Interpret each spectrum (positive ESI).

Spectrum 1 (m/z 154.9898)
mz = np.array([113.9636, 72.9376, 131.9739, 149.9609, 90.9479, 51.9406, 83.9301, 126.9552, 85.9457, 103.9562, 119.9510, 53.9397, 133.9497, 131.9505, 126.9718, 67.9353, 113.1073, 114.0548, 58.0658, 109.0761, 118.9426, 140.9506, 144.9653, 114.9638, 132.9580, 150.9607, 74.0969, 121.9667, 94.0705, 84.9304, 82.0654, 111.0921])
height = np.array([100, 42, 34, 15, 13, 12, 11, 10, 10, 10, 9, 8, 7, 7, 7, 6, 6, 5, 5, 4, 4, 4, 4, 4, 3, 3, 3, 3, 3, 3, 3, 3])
Reads as inorganic or metal-containing ion. Confidence 0.80. Observed at 0.1 min.

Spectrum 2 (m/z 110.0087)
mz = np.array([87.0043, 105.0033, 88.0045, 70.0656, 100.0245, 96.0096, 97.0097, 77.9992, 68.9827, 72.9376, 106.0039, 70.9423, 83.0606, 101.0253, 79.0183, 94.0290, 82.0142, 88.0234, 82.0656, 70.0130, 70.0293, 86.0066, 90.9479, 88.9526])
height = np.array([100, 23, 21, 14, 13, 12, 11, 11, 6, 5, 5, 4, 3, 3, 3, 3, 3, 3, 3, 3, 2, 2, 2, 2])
Probably not a sample metabolite as such: magnesium adduct ion, MgC3H4NO2+. Confidence 0.94. Observed at 0.1 min.

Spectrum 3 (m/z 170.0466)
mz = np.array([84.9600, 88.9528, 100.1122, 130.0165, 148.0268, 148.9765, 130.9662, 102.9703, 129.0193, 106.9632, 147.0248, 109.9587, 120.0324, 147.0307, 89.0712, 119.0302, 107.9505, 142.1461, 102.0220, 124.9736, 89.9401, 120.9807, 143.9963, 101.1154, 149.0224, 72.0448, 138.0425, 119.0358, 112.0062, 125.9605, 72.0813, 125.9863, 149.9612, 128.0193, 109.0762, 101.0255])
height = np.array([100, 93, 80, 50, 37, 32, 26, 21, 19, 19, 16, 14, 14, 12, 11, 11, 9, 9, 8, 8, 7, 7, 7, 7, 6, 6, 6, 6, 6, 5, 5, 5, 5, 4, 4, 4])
Formula: undetermined. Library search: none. Observed at 0.2 min.

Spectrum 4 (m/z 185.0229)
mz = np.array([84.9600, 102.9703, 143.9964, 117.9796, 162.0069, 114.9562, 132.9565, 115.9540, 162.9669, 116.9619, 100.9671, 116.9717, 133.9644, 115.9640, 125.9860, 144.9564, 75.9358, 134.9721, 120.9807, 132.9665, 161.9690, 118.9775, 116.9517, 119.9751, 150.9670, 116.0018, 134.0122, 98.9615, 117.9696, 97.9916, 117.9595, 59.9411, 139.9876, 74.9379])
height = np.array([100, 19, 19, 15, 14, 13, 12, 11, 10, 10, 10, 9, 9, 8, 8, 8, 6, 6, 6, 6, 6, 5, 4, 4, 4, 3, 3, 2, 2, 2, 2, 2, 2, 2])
Reads as inorganic or metal-containing ion. Confidence 0.80. Observed at 0.2 min.

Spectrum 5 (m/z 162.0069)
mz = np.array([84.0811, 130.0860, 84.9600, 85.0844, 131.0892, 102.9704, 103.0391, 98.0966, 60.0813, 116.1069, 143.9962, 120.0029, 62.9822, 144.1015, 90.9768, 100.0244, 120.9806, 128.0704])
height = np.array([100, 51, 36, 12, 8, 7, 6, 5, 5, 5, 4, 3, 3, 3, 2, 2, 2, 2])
Probably not a sample metabolite as such: calcium adduct ion, CaC3H8NO4+. Confidence 0.68. Observed at 0.2 min.

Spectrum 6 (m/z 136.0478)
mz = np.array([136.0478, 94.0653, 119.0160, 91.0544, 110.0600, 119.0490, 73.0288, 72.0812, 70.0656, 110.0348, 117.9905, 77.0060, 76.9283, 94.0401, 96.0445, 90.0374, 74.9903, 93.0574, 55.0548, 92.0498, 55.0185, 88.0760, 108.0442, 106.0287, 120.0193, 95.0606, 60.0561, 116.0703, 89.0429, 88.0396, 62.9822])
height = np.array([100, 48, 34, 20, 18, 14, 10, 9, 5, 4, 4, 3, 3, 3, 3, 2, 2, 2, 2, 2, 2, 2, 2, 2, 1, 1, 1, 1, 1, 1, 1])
Composition C4H7N3NaO+; not identified further. This ion alone may not settle the call. Observed at 0.2 min.

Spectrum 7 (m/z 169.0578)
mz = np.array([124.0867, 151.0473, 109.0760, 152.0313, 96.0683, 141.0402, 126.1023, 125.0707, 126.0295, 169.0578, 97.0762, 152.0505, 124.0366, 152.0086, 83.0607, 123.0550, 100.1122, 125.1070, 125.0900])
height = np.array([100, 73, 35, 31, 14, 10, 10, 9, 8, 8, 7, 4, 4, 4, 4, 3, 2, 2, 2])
Composition C5H10N2NaO3+; not identified further. Observed at 0.3 min.

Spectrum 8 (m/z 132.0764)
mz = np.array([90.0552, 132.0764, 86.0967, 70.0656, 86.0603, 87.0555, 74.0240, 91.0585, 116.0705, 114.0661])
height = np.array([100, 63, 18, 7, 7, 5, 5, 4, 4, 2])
[M+H]+ of C4H9N3O2, probably Creatine, CN(CC(=O)O)C(=N)N. Confidence 0.89. Observed at 0.3 min.
Chance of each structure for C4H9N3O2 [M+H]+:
  0.89 Creatine, CN(CC(=O)O)C(=N)N
  0.11 something else
Peak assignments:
  132.0764 precursor
  90.0552 C3H8NO2+
  87.0555 C3H7N2O+
  74.0240 C2H4NO2+

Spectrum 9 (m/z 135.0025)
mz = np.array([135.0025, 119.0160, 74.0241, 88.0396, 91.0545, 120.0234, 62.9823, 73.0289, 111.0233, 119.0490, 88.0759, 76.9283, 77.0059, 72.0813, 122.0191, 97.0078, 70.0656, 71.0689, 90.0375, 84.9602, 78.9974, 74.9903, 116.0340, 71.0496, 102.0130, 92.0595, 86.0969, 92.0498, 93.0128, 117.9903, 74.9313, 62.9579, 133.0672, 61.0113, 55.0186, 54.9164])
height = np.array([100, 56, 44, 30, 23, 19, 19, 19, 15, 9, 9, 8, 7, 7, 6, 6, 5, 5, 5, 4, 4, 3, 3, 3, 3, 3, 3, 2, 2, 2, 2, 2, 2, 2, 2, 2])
Formula: undetermined. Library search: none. Observed at 0.3 min.

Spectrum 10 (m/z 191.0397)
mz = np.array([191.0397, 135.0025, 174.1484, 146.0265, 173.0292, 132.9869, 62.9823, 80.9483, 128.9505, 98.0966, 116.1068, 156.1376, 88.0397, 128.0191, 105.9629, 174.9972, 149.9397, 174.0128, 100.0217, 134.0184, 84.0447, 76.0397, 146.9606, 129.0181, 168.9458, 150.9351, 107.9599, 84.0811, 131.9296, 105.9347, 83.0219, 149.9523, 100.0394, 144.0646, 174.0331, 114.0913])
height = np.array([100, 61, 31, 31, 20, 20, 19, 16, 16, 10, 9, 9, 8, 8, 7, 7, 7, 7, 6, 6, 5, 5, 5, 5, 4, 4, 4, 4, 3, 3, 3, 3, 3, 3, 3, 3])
Mass differences fit NH3 to 174.0128, H2O to 173.0292. Formula: undetermined. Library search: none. Observed at 0.3 min.

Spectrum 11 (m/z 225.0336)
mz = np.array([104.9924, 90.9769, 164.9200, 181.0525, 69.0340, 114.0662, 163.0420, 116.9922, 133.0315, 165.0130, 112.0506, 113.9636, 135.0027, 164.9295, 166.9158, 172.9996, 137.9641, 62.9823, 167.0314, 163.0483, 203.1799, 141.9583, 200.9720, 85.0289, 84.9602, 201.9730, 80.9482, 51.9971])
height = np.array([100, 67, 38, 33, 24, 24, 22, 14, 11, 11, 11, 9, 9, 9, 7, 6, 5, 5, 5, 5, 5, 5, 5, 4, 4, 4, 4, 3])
Mass differences fit C2H4O2 to 165.0130. Formula: undetermined. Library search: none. Observed at 0.3 min.

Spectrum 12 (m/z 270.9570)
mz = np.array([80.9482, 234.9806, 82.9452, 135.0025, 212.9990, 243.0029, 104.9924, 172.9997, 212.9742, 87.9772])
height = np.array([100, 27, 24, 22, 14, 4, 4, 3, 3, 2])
Reads as inorganic or metal-containing ion. This scan alone may not settle the call. Confidence 0.78. Observed at 0.3 min.

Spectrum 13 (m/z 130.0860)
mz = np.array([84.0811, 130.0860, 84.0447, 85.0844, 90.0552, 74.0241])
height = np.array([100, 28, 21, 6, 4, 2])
[M+H]+ of C6H11NO2; best candidate, uncertain: Pipecolic acid, O=C(O)C1CCCCN1. Confidence 0.69. Observed at 0.3 min.
Chance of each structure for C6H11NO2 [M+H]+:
  0.69 Pipecolic acid, O=C(O)C1CCCCN1
  0.31 something else
Peak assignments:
  130.0860 precursor
  84.0811 C5H10N+
  84.0447 C4H6NO+

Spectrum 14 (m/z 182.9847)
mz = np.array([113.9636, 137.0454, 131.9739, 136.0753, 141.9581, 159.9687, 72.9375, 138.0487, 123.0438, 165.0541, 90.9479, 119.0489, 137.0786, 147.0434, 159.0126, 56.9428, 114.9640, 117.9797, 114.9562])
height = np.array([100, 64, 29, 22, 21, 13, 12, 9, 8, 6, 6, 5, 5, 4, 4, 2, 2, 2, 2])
Probably not a sample metabolite as such: iron adduct ion, FeC5H7N2O2+. Confidence 0.77. Observed at 0.3 min.

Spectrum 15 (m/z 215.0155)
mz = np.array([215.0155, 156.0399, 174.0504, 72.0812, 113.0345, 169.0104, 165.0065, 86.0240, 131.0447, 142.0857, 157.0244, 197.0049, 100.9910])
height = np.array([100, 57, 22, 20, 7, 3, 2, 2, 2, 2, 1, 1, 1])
Tentative composition C6H8NaO7+. Observed at 0.3 min.

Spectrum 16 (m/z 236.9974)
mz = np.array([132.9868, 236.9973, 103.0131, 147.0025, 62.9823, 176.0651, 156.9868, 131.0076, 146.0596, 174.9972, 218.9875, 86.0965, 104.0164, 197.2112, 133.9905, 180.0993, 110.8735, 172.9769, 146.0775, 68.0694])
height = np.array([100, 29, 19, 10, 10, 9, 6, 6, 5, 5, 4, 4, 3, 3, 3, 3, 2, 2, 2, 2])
Reads as inorganic or metal-containing ion. This scan alone may not settle the call. Confidence 0.78. Observed at 0.3 min.

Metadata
Sample origin: Homo sapiens
Acquired on: Q Exactive
Material: blood plasma
Dataset: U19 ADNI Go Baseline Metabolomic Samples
